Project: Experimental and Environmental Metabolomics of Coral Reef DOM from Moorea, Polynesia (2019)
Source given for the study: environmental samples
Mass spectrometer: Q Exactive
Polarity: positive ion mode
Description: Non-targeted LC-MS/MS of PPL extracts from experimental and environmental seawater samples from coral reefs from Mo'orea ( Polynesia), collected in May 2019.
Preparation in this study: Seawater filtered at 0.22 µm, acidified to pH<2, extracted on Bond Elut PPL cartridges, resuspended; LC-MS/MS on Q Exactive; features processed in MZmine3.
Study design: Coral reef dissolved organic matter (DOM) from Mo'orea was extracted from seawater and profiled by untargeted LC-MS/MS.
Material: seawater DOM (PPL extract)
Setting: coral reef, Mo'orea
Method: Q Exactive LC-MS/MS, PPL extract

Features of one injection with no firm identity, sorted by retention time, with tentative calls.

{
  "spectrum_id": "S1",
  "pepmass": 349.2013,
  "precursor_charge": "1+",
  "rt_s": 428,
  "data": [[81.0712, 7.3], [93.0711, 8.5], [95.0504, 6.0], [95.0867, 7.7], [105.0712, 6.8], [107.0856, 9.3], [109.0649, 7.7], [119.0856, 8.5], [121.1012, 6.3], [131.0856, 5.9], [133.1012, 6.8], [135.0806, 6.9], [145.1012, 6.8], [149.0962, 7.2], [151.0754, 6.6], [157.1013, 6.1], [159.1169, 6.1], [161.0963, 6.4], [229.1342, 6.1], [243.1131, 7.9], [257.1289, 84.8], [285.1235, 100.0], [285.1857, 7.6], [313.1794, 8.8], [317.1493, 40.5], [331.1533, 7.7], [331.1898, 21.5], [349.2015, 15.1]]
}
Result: Losses from the precursor: H2O to 331.1898. Ion C20H29O5+, likely [M+H]+ of C20H28O5; structure open. Some main peaks are unassigned, so the spectrum may be mixed.

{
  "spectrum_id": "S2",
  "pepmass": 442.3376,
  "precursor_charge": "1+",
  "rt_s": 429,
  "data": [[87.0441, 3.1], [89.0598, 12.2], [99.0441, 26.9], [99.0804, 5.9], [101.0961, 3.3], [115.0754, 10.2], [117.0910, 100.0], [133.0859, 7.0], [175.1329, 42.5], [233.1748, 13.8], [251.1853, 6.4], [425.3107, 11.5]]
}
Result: Losses from the precursor: NH3 to 425.3107. Likely PPG (7), CC(O)COC(C)COC(C)COC(C)COC(C)COC(C)COC(C)CO (C21H44O8, [M+NH4]+). (p = 0.73).
Chance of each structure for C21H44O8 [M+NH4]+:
0.73 PPG (7), CC(O)COC(C)COC(C)COC(C)COC(C)COC(C)COC(C)CO
0.04 CC(O)COCC(C)OCC(C)OCC(C)OCC(C)OCC(C)OCC(C)O
0.23 none of these

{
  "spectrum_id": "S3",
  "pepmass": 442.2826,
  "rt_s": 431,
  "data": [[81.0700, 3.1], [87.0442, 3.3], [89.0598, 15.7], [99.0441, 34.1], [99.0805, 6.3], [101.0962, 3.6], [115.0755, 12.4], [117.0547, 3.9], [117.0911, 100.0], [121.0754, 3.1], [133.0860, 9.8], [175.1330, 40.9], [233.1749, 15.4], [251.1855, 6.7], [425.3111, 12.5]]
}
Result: Fragments with one fitting formula: 133.0860 C6H13O3+, 117.0911 C6H13O2+, 115.0755 C6H11O2+, 99.0441 C5H7O2+, 89.0598 C4H9O2+. No formula scored well. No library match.

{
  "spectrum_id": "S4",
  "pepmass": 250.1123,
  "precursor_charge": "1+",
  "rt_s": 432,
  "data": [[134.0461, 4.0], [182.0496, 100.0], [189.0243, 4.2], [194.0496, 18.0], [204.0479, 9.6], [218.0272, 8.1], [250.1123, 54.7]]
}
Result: Losses from the precursor: C4H8 to 194.0496, C5H8 to 182.0496. Tentatively N-(3-methylbut-2-enyl)-2-methylsulfanyl-7H-purin-6-amine, CSc1nc(NCC=C(C)C)c2[nH]cnc2n1 (C11H15N5S, [M+H]+). (p = 0.60).
Chance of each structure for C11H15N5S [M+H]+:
0.60 N-(3-methylbut-2-enyl)-2-methylsulfanyl-7H-purin-6-amine, CSc1nc(NCC=C(C)C)c2[nH]cnc2n1
0.40 none of these

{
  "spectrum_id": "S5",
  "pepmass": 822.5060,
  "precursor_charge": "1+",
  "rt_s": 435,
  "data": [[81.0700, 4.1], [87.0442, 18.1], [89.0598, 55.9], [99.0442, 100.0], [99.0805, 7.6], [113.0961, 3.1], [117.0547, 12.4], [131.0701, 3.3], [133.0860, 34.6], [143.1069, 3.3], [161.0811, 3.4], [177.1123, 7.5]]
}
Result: Ion C37H76NO18+, likely [M+NH4]+ of C37H72O18; structure open. (p = 0.90)

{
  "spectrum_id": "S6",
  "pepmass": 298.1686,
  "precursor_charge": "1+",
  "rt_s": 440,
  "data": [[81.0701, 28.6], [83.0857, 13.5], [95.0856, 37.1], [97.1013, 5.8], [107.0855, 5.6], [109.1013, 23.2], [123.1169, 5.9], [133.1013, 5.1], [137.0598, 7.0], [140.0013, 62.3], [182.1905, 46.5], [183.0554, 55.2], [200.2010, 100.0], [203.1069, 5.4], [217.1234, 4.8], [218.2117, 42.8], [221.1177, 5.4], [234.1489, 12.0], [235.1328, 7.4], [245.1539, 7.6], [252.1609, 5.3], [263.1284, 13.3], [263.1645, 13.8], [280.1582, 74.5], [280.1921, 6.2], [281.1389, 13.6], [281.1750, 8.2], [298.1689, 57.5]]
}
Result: Losses from the precursor: H2O to 280.1582, SO3 to 218.2117. Ion C12H28NO5S+, likely [M+H]+ of C12H27NO5S; structure open. (p = 0.85)

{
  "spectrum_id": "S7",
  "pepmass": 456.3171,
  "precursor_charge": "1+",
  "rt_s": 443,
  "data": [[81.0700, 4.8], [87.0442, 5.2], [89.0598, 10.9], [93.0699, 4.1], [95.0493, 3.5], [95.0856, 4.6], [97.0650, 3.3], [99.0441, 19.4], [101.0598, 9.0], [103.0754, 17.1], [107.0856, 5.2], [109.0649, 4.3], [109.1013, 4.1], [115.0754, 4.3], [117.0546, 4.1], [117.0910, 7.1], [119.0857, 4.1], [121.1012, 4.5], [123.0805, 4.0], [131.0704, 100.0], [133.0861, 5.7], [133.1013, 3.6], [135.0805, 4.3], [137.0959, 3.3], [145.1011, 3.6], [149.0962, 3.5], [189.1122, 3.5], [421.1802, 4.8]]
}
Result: Ion C21H46NO9+, likely [M+NH4]+ of C21H42O9; structure open. This scan alone may not settle the call. (p = 0.75).
Chance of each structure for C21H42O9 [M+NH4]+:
0.14 CC(O)COC(C)COC(C)COC(C)COC(C)COC(C)COC(C)C(=O)O (in silico)
0.03 CC(O)COC(C)COC(C)COC(C)COC(C)COC(C)COCCC(=O)O
0.83 none of these

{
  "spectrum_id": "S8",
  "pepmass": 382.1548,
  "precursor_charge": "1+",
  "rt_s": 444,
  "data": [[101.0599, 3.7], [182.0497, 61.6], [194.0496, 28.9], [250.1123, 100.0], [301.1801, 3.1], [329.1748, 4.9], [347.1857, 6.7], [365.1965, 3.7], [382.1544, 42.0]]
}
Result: Losses from the precursor: C5H8O4 to 250.1123. Likely CSc1nc(NCC=C(C)C)c2ncn(C3OC(CO)C(O)C3O)c2n1 (C16H23N5O4S, [M+H]+). Class: Purine nucleosides. (p = 0.72).
Chance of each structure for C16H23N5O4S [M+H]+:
0.72 CSc1nc(NCC=C(C)C)c2ncn(C3OC(CO)C(O)C3O)c2n1
0.28 none of these

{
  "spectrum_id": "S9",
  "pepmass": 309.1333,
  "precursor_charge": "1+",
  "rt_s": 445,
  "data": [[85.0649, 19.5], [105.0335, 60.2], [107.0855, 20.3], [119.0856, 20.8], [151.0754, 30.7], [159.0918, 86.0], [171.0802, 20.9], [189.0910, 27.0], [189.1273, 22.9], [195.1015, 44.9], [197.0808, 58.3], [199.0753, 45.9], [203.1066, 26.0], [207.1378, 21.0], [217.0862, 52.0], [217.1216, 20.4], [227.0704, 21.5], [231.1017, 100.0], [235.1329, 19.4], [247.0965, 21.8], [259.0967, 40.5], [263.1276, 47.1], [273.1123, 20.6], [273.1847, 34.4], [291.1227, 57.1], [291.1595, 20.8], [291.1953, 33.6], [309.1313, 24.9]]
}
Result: Losses from the precursor: H2O to 291.1227, 2 H2O to 273.1123, CH2O2 to 263.1276, C2H2O3 to 235.1329. Ion C16H21O6+, likely [M+H]+ of C16H20O6; structure open. (p = 0.80).
Chance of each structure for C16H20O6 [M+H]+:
0.10 COC1=C(OC)C(=O)C(CC=C(C)CCC(=O)O)=C(C)C1=O
0.07 COC1=C(OC)C(=O)C(CCC2(C)CCC(=O)O2)=C(C)C1=O
0.05 COCC12C(=O)C(OC)=CC(=O)C1CC=C(C)C2CC(=O)O
0.78 none of these

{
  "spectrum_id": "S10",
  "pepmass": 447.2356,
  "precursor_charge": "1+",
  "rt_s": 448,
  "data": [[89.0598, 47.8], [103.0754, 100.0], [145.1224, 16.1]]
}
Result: Fragments with one fitting formula: 145.1224 C8H17O2+, 103.0754 C5H11O2+, 89.0598 C4H9O2+. Formula candidates: C18H40O10P+, score 0.18; C23H36NaO7+, score 0.13. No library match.

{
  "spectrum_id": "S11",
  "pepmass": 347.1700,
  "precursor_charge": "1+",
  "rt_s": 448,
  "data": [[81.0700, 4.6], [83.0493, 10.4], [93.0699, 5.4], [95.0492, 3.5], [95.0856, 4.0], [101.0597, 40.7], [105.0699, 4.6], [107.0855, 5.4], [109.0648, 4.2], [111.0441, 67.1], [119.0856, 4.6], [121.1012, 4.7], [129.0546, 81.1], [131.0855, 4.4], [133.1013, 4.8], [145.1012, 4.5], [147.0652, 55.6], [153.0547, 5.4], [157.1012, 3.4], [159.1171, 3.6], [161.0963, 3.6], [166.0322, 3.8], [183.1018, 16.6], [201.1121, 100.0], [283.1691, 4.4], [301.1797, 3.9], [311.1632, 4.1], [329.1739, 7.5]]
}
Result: Losses from the precursor: C6H10O4 to 201.1121. Ion C16H27O8+, likely [M+H]+ of C16H26O8; structure open. (p = 0.89).
Chance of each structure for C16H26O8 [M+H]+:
0.41 6-[4-(5-carboxypentanoyloxy)butoxy]-6-oxohexanoic acid, O=C(O)CCCCC(=O)OCCCCOC(=O)CCCCC(=O)O
0.15 6-[3-(5-carboxypentanoyloxy)butoxy]-6-oxohexanoic acid, CC(CCOC(=O)CCCCC(=O)O)OC(=O)CCCCC(=O)O
0.05 CC(COC(=O)CCCCC(=O)O)COC(=O)CCCCC(=O)O
0.39 none of these

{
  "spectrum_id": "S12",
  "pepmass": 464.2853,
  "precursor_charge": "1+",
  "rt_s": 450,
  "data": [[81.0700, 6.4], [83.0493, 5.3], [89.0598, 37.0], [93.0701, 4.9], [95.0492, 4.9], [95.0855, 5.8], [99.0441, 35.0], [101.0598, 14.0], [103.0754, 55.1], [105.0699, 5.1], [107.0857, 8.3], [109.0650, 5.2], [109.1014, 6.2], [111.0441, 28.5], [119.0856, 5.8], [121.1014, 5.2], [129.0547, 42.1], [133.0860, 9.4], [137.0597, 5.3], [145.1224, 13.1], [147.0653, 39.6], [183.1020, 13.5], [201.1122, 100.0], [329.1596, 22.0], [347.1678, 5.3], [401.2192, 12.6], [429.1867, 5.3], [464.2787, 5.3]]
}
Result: Ion C22H42NO9+, likely [M+NH4]+ of C22H38O9; structure open. (p = 0.86)

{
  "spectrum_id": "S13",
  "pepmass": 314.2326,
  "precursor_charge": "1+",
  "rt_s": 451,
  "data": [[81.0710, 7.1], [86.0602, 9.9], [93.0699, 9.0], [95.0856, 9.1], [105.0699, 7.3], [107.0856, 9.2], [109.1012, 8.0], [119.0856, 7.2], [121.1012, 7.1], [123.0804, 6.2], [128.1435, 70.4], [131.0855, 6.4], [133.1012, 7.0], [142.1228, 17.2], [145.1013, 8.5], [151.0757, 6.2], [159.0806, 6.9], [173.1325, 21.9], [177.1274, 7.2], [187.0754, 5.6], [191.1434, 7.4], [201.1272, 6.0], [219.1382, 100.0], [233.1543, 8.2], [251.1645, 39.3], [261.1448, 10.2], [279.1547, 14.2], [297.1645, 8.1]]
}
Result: Best ion formula, uncertain: C17H32NO4+. (p = 0.84)

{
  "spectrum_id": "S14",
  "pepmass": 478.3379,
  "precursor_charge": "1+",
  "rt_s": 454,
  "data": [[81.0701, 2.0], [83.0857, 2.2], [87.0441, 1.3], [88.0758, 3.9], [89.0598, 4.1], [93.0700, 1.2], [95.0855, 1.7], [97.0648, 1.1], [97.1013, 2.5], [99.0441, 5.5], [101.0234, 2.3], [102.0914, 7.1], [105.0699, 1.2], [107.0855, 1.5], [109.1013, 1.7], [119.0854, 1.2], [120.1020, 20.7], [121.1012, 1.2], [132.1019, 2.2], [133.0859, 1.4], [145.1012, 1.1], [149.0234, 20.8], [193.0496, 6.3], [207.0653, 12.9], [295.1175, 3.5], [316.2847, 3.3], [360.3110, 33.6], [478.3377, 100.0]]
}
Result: Best ion formula, uncertain: C24H48NO8+. This ion alone may not settle the call. (p = 0.53)

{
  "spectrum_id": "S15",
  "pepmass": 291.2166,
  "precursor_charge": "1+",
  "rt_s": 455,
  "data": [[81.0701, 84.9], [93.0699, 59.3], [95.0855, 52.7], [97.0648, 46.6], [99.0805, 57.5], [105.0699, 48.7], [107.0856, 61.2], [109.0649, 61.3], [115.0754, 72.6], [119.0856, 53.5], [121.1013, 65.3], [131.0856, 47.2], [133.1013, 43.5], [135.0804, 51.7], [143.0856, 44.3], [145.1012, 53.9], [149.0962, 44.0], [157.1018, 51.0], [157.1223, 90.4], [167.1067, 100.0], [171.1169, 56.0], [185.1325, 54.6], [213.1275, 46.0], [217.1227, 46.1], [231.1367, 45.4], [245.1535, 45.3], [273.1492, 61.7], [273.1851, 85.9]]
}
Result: Best ion formula, uncertain: C15H31O5+. This scan alone may not settle the call. (p = 0.74)

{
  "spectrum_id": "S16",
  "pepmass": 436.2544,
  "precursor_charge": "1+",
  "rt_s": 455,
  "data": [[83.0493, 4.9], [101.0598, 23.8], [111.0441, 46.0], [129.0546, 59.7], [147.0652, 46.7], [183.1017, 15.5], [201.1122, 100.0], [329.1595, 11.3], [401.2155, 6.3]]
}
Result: Tentatively (AA-BD)2 linear, O=C(O)CCCCC(=O)OCCCCOC(=O)CCCCC(=O)OCCCCO (C20H34O9, [M+NH4]+). Class: Hydroxy acids and derivatives. (p = 0.62).
Chance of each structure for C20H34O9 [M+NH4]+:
0.62 (AA-BD)2 linear, O=C(O)CCCCC(=O)OCCCCOC(=O)CCCCC(=O)OCCCCO
0.38 none of these

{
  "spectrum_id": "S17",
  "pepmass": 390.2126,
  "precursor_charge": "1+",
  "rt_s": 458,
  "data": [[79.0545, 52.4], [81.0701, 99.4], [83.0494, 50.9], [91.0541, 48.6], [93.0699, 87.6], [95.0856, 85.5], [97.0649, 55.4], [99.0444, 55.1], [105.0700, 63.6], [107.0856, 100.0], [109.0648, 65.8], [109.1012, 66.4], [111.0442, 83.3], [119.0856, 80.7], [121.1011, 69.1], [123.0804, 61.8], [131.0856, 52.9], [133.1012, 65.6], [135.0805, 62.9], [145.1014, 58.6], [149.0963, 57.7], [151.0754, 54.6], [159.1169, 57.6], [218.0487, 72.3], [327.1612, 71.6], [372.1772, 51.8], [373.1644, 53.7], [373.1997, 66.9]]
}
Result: Best ion formula, uncertain: C18H32NO8+. (p = 0.55)

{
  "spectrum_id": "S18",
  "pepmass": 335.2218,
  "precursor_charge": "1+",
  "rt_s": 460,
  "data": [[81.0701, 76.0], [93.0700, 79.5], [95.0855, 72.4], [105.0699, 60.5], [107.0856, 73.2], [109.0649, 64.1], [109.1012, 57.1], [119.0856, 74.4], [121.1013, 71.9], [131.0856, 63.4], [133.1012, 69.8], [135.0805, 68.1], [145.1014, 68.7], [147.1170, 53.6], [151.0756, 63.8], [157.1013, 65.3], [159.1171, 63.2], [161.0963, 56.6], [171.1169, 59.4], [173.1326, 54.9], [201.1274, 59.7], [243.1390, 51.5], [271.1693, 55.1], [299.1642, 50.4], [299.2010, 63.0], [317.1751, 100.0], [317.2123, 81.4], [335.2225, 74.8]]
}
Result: Losses from the precursor: H2O to 317.2123, 2 H2O to 299.2010. Ion C20H31O4+, likely [M+H]+ of C20H30O4; structure open. (p = 0.84)

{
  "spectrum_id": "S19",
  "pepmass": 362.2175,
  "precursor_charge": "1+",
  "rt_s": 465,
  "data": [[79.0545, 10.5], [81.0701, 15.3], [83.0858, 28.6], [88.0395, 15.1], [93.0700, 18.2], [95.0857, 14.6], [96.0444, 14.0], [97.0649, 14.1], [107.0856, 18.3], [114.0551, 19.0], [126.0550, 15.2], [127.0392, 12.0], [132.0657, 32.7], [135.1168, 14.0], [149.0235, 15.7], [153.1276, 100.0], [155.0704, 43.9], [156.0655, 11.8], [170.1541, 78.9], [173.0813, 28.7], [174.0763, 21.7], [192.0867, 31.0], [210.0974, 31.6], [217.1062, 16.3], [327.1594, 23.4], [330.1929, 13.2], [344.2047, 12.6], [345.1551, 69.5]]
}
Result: Ion C17H32NO7+, likely [M+H]+ of C17H31NO7; structure open. (p = 0.72)
